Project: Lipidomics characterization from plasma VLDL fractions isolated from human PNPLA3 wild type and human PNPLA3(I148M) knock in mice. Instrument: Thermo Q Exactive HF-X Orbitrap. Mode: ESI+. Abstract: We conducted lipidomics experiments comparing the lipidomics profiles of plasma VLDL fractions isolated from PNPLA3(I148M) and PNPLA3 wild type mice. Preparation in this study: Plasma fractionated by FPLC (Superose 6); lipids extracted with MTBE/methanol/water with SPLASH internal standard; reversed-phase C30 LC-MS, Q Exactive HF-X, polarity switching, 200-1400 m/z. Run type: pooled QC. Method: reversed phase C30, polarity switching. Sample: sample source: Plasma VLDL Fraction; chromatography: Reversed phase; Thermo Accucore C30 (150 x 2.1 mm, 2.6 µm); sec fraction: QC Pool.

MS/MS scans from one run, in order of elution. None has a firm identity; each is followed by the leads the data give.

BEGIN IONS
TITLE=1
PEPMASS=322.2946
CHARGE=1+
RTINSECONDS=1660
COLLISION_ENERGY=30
51.0599 35
89.0601 100
151.0965 63 C6H15O4+
174.8434 35
179.7941 36
189.1180 38
END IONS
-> Ion formula probably C17H40NO4+.
Possible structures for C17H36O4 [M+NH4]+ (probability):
- 43% 2-[2-(2-undecoxyethoxy)ethoxy]ethanol, CCCCCCCCCCCOCCOCCOCCO
- 57% other

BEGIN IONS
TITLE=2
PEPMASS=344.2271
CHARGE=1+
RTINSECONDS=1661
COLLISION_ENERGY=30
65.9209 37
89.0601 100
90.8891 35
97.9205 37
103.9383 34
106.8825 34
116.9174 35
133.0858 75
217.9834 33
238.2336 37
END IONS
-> [M+NH4]+ of C14H30O8; best candidate, uncertain: heptaethylene glycol, OCCOCCOCCOCCOCCOCCOCCO. Some main peaks are unassigned, so the spectrum may be mixed.

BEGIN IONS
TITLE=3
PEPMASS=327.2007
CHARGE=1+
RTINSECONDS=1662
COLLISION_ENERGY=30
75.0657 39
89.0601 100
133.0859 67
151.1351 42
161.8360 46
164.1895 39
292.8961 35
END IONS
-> [M+H]+ of C14H30O8; best candidate, uncertain: heptaethylene glycol, OCCOCCOCCOCCOCCOCCOCCO. The spectrum may be mixed.

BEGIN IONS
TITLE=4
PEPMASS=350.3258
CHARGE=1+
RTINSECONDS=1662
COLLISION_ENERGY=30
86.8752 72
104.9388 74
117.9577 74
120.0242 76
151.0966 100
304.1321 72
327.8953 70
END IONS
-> Tentatively 2-[2-(2-tridecoxyethoxy)ethoxy]ethanol, CCCCCCCCCCCCCOCCOCCOCCO or a related isomer (C19H40O4, [M+NH4]+). Some main peaks are unassigned, so the spectrum may be mixed.

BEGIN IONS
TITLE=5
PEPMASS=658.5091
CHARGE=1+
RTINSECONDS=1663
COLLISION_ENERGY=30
87.0443 6 C4H7O2+
89.0600 100 C4H9O2+
133.0857 76 C6H13O3+
144.1733 5
177.1119 8 C8H17O4+
252.8286 5
274.3170 6
445.1257 5
453.0165 4
596.8417 6
END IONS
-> Ion C33H72NO11+, likely [M+NH4]+ of C33H68O11; structure open. Class: Organooxygen compounds.
Possible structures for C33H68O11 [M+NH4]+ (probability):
- 11% C13-Alcohol-10-ethoxylate, CCCCCCCCCCCCCOCCOCCOCCOCCOCCOCCOCCOCCOCCOCCO
- 11% CCCCCCCCCCCC(C)OCCOCCOCCOCCOCCOCCOCCOCCOCCOCCO
- 5% CC(C)CCCCCCCCCCOCCOCCOCCOCCOCCOCCOCCOCCOCCOCCO
- 73% other

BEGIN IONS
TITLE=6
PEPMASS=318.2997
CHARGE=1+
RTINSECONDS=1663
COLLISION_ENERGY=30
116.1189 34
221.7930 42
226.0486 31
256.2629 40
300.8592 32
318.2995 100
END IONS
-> Ion formula probably C18H40NO3+.

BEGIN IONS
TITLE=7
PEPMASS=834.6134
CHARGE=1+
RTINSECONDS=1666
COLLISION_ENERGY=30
89.0600 100 C4H9O2+
113.8544 15
133.0859 53 C6H13O3+
189.8722 13
263.2097 16
301.8829 18
305.7495 18
423.1346 16 C13H27O15+
455.4773 18
756.5033 18
END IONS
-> Tentatively CCCCCCCCCCCCCOCCOCCOCCOCCOCCOCCOCCOCCOCCOCCOCCOCCOCCOCCO or a related isomer (C41H84O15, [M+NH4]+). This scan alone may not settle the call.
Possible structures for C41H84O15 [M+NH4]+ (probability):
- 62% CCCCCCCCCCCCCOCCOCCOCCOCCOCCOCCOCCOCCOCCOCCOCCOCCOCCOCCO
- 38% other

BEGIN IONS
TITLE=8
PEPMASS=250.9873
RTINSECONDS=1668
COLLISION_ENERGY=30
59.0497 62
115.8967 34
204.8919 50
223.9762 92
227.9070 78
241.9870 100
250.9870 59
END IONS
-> Likely inorganic or metal-containing ion. The spectrum may be mixed.

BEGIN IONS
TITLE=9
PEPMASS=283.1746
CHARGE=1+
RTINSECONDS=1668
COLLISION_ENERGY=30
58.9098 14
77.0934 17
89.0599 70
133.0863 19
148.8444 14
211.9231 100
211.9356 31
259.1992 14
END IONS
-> The ion is C12H27O7+. Some main peaks are unassigned, so the spectrum may be mixed. The spectrum may be mixed.

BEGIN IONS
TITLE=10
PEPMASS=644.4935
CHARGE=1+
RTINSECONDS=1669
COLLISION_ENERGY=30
80.0209 8
87.9526 8
87.9951 7
89.0600 100 C4H9O2+
113.1052 8
133.0858 69 C6H13O3+
212.7932 51
459.8370 8
549.5536 7
606.8243 8
END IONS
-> Tentatively CCCCCCCCCCCCOCCOCCOCCOCCOCCOCCOCCOCCOCCOCCO or a related isomer (C32H66O11, [M+NH4]+). Class: Organooxygen compounds.
Possible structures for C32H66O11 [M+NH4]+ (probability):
- 58% CCCCCCCCCCCCOCCOCCOCCOCCOCCOCCOCCOCCOCCOCCO
- 3% CCCCCCOCCOCCOCCOCCOCCOCCOCCOCCOCCOCCOCCCCCC
- 39% other

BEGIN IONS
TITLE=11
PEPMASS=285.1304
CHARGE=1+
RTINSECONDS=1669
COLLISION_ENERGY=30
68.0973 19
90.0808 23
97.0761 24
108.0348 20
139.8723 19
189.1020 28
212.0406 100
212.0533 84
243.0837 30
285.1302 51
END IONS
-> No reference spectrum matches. No formula scored well. Precursor loses C3H6 to 243.0837. Low-mass fragments fit 97.0761 C5H9N2+.

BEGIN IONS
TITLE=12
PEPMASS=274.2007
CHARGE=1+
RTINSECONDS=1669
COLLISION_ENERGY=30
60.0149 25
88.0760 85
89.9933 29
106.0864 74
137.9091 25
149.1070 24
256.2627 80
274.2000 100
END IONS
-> Ion formula probably C14H28NO4+. This spectrum alone may not be enough to confirm it. The spectrum may be mixed.

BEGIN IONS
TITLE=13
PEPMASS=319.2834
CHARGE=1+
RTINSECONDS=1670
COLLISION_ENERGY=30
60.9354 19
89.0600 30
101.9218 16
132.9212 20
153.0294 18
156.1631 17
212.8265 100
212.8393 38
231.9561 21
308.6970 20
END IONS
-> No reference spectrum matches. No formula scored well. Low-mass fragments fit 89.0600 C4H9O2+. Possible markers: 89.0600 (polyethylene glycol unit).

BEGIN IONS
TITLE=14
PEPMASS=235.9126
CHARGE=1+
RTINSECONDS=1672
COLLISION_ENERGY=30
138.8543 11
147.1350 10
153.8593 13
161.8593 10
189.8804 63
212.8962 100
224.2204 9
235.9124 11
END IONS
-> Likely inorganic or metal-containing ion.

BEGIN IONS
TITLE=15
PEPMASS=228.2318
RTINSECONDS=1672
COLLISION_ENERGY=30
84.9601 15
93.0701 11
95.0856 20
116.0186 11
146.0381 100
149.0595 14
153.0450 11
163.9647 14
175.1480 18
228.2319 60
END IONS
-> Ion formula probably C14H30NO+. Some main peaks are unassigned, so the spectrum may be mixed. The spectrum may be mixed.

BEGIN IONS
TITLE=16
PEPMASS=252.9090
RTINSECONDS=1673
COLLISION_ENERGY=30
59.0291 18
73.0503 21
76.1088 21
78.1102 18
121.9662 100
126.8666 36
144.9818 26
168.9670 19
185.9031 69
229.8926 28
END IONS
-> Likely inorganic or metal-containing ion.

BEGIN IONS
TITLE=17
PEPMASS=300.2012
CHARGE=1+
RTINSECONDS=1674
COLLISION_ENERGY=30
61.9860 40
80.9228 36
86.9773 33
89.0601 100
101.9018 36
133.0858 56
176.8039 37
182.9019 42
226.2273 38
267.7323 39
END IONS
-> The ion is C12H30NO7+. Another ion of the same compound would help confirm this. Some main peaks are unassigned, so the spectrum may be mixed.

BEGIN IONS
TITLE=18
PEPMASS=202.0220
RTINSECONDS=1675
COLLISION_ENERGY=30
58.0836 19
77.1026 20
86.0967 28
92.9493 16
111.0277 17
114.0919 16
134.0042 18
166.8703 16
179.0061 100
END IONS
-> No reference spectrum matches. No formula scored well. The spectrum may be mixed.

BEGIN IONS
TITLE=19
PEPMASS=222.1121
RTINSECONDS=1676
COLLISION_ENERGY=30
50.9945 26
58.0657 32 C3H8N+
64.0088 28
97.0322 24
119.0491 76 C8H7O+
122.8539 25
178.1224 33 C11H16NO+ (loss of CO2)
222.1122 100 precursor
END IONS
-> Ion formula probably C12H16NO3+.

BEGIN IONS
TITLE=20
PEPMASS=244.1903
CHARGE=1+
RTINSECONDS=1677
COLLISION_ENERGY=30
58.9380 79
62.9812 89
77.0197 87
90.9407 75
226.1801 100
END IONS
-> The ion is C13H26NO3+. Some main peaks are unassigned, so the spectrum may be mixed.

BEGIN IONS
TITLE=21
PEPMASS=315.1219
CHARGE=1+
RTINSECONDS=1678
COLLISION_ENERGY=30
93.9853 15
111.0317 14
149.0596 100 C9H9O2+
217.9238 14
252.3006 14
END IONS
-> Ion formula probably C18H19O5+.

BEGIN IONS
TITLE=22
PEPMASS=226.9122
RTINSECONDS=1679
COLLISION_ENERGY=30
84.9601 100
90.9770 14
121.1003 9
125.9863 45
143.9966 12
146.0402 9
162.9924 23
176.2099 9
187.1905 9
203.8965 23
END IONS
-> Likely inorganic or metal-containing ion. The spectrum may be mixed.

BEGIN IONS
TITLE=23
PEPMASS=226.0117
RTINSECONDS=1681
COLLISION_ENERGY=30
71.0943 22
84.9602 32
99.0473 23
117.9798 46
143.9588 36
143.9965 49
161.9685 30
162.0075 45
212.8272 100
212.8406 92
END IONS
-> Likely inorganic or metal-containing ion. The spectrum may be mixed.

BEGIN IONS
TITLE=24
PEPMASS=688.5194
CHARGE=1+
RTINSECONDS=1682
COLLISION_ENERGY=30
54.0814 10
84.0192 10
89.0600 100 C4H9O2+
133.0860 60 C6H13O3+
177.1110 12
211.8912 84
343.9489 11
371.3801 10
573.1102 10
673.6901 10
END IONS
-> Ion C34H74NO12+, likely [M+NH4]+ of C34H70O12; structure open.
Possible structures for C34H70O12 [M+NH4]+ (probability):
- 46% CCCCCCCCCCCCOCCOCCOCCOCCOCCOCCOCCOCCOCCOCCOCCO
- 9% CCCCCCCOCCOCCOCCOCCOCCOCCOCCOCCOCCOCCOCCOCCCCC
- 7% CCCCCCOCCOCCOCCOCCOCCOCCOCCOCCOCCOCCOCCOCCCCCC
- 5% CCCCCCCCOCCOCCOCCOCCOCCOCCOCCOCCOCCOCCOCCOCCCC
- 4% CCCCCCCCCOCCOCCOCCOCCOCCOCCOCCOCCOCCOCCOCCOCCC
- 29% other

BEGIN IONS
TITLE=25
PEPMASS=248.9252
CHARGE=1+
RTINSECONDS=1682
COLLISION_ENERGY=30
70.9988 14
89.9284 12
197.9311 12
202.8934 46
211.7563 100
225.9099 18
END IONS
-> Likely inorganic or metal-containing ion.

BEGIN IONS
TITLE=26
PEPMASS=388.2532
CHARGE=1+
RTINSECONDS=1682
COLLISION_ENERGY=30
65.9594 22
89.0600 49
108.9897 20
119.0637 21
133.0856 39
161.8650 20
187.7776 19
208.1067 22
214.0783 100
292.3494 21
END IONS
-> Ion formula probably C16H38NO9+. Some main peaks are unassigned, so the spectrum may be mixed. The spectrum may be mixed.

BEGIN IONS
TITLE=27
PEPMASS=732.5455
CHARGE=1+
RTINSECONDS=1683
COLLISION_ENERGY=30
71.9850 12
74.9803 11
87.0446 14 C4H7O2+
89.0600 100 C4H9O2+
133.0858 69 C6H13O3+
155.8379 14
186.9681 13
373.9325 13
496.8147 11
582.7660 12
END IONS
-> Ion C36H78NO13+, likely [M+NH4]+ of C36H74O13; structure open. This scan alone may not settle the call.
Possible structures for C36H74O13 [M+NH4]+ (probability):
- 24% CCCCCCCCCCCCOCCOCCOCCOCCOCCOCCOCCOCCOCCOCCOCCOCCO
- 76% other

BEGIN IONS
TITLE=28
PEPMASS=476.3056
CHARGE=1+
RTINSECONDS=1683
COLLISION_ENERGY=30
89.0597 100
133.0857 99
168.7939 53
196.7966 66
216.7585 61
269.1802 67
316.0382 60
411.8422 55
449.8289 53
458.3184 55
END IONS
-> [M+NH4]+ of C20H42O11, probably decaethylene glycol, OCCOCCOCCOCCOCCOCCOCCOCCOCCOCCO. Some main peaks are unassigned, so the spectrum may be mixed.

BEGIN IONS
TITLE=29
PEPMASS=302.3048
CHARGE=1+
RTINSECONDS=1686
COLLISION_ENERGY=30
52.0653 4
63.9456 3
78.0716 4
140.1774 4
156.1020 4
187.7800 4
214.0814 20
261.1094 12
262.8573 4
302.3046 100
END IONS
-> Ion formula probably C18H40NO2+.

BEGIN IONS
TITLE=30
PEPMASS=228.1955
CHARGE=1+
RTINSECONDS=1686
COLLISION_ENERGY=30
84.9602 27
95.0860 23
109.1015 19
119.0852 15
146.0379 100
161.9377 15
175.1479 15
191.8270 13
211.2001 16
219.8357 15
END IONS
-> Ion formula probably C13H26NO2+. This spectrum alone may not be enough to confirm it. Some main peaks are unassigned, so the spectrum may be mixed. The spectrum may be mixed.
